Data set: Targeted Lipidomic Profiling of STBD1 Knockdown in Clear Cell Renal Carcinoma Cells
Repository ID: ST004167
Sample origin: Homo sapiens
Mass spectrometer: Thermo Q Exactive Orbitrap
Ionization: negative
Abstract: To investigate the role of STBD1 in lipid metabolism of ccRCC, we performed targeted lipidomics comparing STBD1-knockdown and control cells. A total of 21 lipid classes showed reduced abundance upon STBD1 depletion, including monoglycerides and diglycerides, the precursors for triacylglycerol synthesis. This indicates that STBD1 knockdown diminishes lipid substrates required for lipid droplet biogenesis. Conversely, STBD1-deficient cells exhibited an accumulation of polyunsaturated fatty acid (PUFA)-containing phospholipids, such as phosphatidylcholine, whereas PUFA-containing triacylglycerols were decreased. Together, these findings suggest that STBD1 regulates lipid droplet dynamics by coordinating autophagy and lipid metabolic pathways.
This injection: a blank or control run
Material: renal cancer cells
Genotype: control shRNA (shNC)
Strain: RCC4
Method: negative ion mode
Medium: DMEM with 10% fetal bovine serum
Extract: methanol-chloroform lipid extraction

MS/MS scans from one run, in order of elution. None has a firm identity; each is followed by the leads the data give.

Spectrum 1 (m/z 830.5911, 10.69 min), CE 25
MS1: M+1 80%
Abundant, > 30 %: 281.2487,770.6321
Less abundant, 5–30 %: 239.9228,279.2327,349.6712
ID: C45H85NO10P-; most likely C44H84NO8P as [M+HCOO]-. No structure assigned. Class: Glycerophospholipids. Confidence 0.85.

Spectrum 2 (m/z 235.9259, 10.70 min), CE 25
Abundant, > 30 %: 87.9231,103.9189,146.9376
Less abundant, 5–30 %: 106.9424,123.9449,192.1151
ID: Reads as inorganic or metal-containing ion. Confidence 0.80.

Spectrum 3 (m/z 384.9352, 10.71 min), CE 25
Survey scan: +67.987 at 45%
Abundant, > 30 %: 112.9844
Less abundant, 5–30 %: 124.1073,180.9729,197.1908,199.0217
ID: Reads as inorganic or metal-containing ion. Confidence 0.65.

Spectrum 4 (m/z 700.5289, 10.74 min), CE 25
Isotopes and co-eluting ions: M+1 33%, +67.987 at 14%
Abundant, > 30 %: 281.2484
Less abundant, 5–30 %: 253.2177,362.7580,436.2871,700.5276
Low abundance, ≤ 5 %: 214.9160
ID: A weak lead: PE O-34:2, C39H76NO7P, [M-H]-. Confidence 0.68.

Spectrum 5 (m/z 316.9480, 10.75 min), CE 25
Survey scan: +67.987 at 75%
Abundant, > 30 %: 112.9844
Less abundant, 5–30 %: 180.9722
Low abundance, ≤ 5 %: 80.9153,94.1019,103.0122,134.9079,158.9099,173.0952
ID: Reads as inorganic or metal-containing ion. Confidence 0.65.

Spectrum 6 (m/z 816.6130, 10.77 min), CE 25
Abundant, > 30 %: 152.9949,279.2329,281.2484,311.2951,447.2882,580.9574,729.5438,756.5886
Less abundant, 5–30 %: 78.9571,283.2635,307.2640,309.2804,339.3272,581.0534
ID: Ion formula probably C45H87NO9P-. Confidence 0.58. The spectrum may be mixed.

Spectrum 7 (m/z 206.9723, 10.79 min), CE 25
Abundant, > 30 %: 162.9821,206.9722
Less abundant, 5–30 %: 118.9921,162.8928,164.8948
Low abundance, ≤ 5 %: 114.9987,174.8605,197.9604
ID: Reads as inorganic or metal-containing ion. Confidence 0.80.

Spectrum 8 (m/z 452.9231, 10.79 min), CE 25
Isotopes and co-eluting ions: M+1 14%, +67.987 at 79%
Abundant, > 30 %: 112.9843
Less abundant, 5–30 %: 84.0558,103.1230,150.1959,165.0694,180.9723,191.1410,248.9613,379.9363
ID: Reads as inorganic or metal-containing ion. Confidence 0.80.

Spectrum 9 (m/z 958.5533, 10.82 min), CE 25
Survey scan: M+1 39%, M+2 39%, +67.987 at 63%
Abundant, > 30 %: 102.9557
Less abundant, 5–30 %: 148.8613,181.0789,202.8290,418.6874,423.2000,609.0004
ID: Ion formula probably C52H80NO15-. Much of the strong signal is not assigned to this ion.

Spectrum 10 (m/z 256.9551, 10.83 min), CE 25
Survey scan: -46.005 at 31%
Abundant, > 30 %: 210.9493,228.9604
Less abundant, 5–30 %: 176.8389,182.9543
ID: Reads as inorganic or metal-containing ion. Confidence 0.80.

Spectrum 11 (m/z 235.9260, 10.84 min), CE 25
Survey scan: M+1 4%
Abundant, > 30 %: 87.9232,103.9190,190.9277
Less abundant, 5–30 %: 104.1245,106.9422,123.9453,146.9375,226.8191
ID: Reads as inorganic or metal-containing ion. Confidence 0.80.

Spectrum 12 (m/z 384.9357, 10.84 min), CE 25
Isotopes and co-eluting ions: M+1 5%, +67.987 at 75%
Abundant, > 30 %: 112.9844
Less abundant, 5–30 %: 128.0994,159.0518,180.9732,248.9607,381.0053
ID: Likely salt cluster ion: C6O6F9Na2-. Confidence 0.96.

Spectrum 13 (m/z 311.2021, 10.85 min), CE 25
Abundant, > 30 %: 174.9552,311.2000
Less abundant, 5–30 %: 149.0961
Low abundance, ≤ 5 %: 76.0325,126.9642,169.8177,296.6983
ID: Ion formula probably C21H27O2-. The spectrum may be mixed.

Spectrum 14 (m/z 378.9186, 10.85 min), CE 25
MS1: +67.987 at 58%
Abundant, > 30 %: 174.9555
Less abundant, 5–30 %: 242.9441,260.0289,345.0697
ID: Reads as inorganic or metal-containing ion. Confidence 0.65.

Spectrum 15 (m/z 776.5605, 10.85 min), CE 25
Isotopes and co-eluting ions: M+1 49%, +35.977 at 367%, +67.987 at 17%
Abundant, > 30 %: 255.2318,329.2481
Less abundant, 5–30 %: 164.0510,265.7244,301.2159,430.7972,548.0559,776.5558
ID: C45H79NO7P-; most likely C45H80NO7P as [M-H]-. No structure assigned.

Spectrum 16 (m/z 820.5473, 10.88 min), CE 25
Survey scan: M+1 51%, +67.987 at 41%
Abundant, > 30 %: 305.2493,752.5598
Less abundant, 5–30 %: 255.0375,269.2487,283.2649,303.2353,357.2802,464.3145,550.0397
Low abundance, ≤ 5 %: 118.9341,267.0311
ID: A weak lead: PE O-38:4, C43H80NO7P, [M-H+HCOONa]-. Another ion of the same compound would help confirm this. Confidence 0.61.

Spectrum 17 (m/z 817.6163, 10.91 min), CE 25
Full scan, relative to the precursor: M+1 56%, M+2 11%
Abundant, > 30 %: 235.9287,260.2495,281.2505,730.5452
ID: Ion formula probably C45H87NO9P-. What was isolated is the M+1 isotope of that ion.

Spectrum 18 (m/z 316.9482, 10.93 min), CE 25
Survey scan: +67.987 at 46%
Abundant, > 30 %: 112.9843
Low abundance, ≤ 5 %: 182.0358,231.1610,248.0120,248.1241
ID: Reads as inorganic or metal-containing ion. A better scan would help confirm this. Confidence 0.78.

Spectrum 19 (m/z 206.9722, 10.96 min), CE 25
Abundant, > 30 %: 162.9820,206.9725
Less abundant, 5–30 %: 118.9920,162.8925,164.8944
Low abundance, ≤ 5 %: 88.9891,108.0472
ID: Reads as inorganic or metal-containing ion. Confidence 0.80.

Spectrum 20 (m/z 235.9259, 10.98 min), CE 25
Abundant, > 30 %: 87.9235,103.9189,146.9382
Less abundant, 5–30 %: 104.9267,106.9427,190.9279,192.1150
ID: Reads as inorganic or metal-containing ion. Confidence 0.80.

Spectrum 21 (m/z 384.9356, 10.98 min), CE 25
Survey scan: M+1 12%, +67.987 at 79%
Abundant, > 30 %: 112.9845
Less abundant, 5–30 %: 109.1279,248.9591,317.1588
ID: Reads as inorganic or metal-containing ion. Confidence 0.65.

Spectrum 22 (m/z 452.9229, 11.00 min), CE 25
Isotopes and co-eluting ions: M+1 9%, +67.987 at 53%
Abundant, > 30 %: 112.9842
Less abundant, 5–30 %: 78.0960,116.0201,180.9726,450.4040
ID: Reads as inorganic or metal-containing ion. Confidence 0.65.

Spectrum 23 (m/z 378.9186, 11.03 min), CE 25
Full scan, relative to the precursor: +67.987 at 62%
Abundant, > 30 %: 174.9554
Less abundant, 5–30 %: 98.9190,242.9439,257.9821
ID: Reads as inorganic or metal-containing ion. Confidence 0.65.

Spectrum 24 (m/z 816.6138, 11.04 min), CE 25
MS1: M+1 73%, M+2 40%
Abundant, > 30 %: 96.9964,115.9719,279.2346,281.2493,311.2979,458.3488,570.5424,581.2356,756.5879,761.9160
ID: Composition C45H87NO9P-; not identified further. A better scan would help confirm this.

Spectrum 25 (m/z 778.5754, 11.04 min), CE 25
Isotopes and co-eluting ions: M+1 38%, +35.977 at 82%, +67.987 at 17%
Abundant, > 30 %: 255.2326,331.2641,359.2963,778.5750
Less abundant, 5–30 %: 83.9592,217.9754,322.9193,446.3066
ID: C45H81NO7P-; most likely C45H82NO7P as [M-H]-. No structure assigned. Confidence 0.85.

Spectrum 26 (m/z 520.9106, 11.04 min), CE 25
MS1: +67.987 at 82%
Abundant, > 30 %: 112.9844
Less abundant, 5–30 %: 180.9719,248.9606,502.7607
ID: Reads as inorganic or metal-containing ion. Confidence 0.80.

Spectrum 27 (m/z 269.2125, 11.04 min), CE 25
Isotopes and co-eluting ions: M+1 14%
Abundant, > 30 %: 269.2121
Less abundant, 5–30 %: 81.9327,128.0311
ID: Ion formula probably C16H29O3-. A better scan would help confirm this.

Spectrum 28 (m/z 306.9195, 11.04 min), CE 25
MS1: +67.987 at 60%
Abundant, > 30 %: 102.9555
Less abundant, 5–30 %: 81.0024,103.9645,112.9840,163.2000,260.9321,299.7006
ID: Reads as inorganic or metal-containing ion. Confidence 0.80.

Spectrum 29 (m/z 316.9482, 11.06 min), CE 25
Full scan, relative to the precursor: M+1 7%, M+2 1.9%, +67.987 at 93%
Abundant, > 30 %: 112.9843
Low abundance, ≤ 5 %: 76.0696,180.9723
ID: Reads as inorganic or metal-containing ion. Confidence 0.65.
